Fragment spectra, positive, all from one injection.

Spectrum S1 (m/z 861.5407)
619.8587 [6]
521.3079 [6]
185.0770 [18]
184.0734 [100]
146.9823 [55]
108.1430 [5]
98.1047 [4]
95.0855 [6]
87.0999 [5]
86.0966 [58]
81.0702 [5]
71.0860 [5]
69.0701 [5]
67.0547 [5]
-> Unknown. Eluted at 7.9 min.

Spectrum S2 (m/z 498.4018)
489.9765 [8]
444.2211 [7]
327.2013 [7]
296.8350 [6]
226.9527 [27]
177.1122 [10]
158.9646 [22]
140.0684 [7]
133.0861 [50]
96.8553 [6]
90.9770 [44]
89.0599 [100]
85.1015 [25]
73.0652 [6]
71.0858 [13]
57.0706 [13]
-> Tentatively CCCCCCCCCCCOCCOCCOCCOCCOCCOCCOCCO or a related isomer (C25H52O8, [M+NH4]+). Eluted at 6.7 min.
Peaks:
- 57.0706 C4H9+
- 71.0858 C5H11+
- 73.0652 C4H9O+
- 85.1015 C6H13+
- 89.0599 C4H9O2+
- 133.0861 C6H13O3+
- 177.1122 C8H17O4+
- 327.2013 C14H31O8+
Ranked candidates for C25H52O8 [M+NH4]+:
- CCCCCCCCCCCOCCOCCOCCOCCOCCOCCOCCO: 65%
- not listed: 35%

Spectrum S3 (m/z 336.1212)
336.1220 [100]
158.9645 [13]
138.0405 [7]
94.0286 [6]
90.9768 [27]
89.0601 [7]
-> Best ion formula, uncertain: C18H19NNaO4+. Another ion of the same compound would help confirm this. Eluted at 7.4 min.

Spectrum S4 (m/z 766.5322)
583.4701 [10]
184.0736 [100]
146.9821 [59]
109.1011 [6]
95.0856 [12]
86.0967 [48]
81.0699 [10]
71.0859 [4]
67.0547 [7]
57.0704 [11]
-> Best ion formula, uncertain: C41H78NNaO8P+. Eluted at 7.4 min.
Peaks:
- 57.0704 C4H9+
- 67.0547 C5H7+
- 71.0859 C5H11+
- 81.0699 C6H9+
- 86.0967 C5H12N+
- 95.0856 C7H11+
- 109.1011 C8H13+
- 146.9821 C2H5NaO4P+

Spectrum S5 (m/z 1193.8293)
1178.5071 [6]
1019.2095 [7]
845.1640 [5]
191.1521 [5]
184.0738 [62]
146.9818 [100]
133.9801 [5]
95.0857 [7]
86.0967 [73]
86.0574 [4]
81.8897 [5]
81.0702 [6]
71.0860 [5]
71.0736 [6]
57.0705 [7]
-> No confident match or formula. Eluted at 8.6 min.

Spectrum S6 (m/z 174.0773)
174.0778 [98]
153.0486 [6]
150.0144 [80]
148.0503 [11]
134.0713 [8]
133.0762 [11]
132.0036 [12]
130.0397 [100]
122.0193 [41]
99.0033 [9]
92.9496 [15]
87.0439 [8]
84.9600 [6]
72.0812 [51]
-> Unassigned. Eluted at 7.0 min.

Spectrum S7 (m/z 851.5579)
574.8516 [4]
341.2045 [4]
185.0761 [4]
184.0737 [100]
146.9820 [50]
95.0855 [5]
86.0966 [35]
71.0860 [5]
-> Not annotated. Eluted at 8.4 min.

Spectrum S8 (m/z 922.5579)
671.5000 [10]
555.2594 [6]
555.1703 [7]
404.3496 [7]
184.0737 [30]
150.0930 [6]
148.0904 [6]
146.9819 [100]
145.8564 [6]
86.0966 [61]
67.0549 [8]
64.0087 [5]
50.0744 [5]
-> Best ion formula, uncertain: C51H82NNaO10P+. Another ion of the same compound would help confirm this. Eluted at 7.3 min.
Peaks:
- 67.0549 C5H7+
- 86.0966 C5H12N+
- 146.9819 C2H5NaO4P+
- 404.3496 C24H47NNaO2+

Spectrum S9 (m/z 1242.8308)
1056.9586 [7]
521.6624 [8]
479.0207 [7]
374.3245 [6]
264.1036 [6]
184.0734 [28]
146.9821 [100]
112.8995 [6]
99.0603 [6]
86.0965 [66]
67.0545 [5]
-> Unassigned. Eluted at 8.2 min.

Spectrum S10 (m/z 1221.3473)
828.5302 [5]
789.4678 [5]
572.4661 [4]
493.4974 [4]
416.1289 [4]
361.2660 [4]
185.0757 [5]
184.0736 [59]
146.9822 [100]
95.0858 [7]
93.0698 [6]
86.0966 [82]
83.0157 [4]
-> Unknown. Eluted at 7.8 min.

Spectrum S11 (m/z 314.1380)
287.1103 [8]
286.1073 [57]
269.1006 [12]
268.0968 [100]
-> Likely Coumarin 314, CCOC(=O)c1cc2cc3c4c(c2oc1=O)CCCN4CCC3 or a close isomer (C18H19NO4, [M+H]+). Eluted at 7.9 min.
Peaks:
- 268.0968 C16H14NO3+ loss of C2H6O
- 286.1073 C16H16NO4+ loss of C2H4
Ranked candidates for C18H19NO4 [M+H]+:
- Coumarin 314, CCOC(=O)c1cc2cc3c4c(c2oc1=O)CCCN4CCC3: 48%
- not listed: 52%

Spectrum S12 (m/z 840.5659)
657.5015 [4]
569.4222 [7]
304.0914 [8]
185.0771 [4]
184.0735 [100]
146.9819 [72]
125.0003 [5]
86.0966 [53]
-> Best ion formula, uncertain: C46H81NO10P+. The selected precursor is its M+2 isotope peak. Eluted at 7.9 min.
